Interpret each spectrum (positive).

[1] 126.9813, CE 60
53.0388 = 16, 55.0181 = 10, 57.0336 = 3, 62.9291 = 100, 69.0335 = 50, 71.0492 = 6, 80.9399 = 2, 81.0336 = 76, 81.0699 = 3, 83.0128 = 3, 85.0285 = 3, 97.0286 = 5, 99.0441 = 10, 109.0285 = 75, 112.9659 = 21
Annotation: Reads as copper adduct ion (CuC2H8O2+). A better scan would help confirm this. The spectrum may be mixed. tR 13.5 min.

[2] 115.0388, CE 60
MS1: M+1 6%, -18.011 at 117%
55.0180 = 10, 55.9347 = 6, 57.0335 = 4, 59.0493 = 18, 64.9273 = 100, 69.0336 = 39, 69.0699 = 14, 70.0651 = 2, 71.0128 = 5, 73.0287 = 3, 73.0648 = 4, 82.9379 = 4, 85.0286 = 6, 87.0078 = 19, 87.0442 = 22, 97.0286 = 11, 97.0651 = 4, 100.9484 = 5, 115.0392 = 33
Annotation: Ion C5H7O3+, likely [M+H]+ of C5H6O3; structure open. tR 13.5 min.
Possible structures for C5H6O3 [M+H]+ (probability): CC1=C(O)C(=O)CO1 (0.20) | 2H-pyran-4,5-diol, OC1=CCOC=C1O (0.05) | 1,4-dioxepin-6-one, O=C1COC=COC1 (0.03) | not listed (0.72)
Peak formulas, by exact mass: 115.0392 precursor | 97.0286 C5H5O2+ loss of H2O | 87.0442 C4H7O2+ loss of CO | 87.0078 C3H3O3+ loss of C2H4 | 85.0286 C4H5O2+ loss of CH2O | 71.0128 C3H3O2+ loss of C2H4O | 69.0336 C4H5O+ loss of CH2O2 | 59.0493 C3H7O+ loss of C2O2 | 55.0180 C3H3O+ loss of C2H4O2

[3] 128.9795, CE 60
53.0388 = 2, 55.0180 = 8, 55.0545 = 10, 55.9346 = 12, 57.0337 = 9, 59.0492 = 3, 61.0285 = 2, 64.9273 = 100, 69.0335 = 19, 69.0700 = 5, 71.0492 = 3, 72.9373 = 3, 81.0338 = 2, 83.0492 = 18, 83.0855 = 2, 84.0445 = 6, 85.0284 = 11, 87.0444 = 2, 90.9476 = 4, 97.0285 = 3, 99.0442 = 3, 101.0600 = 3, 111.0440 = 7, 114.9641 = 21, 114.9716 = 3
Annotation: No annotation. The spectrum may be mixed. tR 13.6 min.

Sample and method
Organism or sample type: Cormus domestica
Instrument: Thermo Q Exactive Orbitrap
Study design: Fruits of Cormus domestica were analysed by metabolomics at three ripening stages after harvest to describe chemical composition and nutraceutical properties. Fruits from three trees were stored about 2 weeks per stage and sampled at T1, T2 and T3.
Sample metadata: method: positive mode, data-dependent top5 MS2; extract: ethanol:water 4:1; material: fruit; time: T2 (ripening stage 2); chromatography: Reversed phase; ACQUITY UPLC BEH C18 (100 x 2.1mm,1.7um)
Project: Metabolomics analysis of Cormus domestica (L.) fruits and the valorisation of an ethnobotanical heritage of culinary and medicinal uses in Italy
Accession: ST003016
